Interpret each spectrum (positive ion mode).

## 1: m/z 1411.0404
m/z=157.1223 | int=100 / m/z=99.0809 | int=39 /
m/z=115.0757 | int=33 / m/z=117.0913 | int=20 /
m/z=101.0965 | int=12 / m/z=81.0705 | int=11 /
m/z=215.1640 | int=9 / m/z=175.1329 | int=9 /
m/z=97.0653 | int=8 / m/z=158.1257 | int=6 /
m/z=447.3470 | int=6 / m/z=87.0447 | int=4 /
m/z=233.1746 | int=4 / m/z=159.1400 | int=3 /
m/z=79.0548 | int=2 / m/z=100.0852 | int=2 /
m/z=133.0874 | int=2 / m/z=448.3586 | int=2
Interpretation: Low-mass fragments fit 117.0913 C6H13O2+, 115.0757 C6H11O2+, 101.0965 C6H13O+, 99.0809 C6H11O+, 97.0653 C6H9O+, 81.0705 C6H9+. Retention time: 409 s.

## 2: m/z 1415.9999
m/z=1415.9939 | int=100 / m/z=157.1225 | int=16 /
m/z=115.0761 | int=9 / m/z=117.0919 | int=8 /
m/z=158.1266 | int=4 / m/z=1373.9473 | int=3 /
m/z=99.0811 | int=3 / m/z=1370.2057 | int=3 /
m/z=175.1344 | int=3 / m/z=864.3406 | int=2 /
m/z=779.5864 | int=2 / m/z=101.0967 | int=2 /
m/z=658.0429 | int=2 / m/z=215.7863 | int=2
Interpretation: Low-mass fragments fit 157.1225 C9H17O2+, 117.0919 C6H13O2+, 115.0761 C6H11O2+, 101.0967 C6H13O+, 99.0811 C6H11O+. Retention time: 407 s.

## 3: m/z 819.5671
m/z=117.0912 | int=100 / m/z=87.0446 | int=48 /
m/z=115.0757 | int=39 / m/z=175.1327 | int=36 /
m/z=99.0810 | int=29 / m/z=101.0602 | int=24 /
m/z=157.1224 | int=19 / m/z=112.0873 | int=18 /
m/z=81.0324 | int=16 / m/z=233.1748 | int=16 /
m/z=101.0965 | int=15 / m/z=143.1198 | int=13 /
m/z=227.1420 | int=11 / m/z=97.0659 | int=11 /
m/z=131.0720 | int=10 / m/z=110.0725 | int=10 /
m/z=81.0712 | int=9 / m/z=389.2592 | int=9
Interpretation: Low-mass fragments fit 157.1224 C9H17O2+, 117.0912 C6H13O2+, 115.0757 C6H11O2+, 112.0873 C5H10N3+, 101.0965 C6H13O+, 101.0602 C5H9O2+, 99.0810 C6H11O+, 87.0446 C4H7O2+. Retention time: 435 s.

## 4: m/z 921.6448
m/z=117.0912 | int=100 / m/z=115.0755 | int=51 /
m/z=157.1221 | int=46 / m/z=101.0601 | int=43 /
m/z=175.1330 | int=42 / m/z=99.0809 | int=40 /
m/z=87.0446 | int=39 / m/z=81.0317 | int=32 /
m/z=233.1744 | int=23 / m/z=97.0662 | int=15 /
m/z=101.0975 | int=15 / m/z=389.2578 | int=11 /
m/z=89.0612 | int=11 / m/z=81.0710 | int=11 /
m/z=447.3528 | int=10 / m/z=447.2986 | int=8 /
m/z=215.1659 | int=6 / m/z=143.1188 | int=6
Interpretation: Low-mass fragments fit 143.1188 C7H15N2O+, 117.0912 C6H13O2+, 115.0755 C6H11O2+, 101.0601 C5H9O2+, 99.0809 C6H11O+, 87.0446 C4H7O2+. Retention time: 454 s.

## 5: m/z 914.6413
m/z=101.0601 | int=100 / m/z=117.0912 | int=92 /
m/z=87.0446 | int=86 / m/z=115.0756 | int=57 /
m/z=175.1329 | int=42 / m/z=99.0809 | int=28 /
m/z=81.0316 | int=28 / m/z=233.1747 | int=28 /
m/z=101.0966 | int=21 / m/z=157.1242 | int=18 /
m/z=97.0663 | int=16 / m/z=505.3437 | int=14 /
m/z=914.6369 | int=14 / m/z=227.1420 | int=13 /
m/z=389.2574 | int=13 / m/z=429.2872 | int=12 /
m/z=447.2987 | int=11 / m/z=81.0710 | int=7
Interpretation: Low-mass fragments fit 117.0912 C6H13O2+, 115.0756 C6H11O2+, 101.0966 C6H13O+, 101.0601 C5H9O2+, 99.0809 C6H11O+, 87.0446 C4H7O2+. Retention time: 455 s.

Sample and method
Listed for the study as a whole: Homo sapiens, environmental samples
MS platform: Orbitrap (Q-Exactive)
Study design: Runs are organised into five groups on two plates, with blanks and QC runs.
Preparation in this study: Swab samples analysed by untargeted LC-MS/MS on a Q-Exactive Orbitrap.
This injection: material: swab
MassIVE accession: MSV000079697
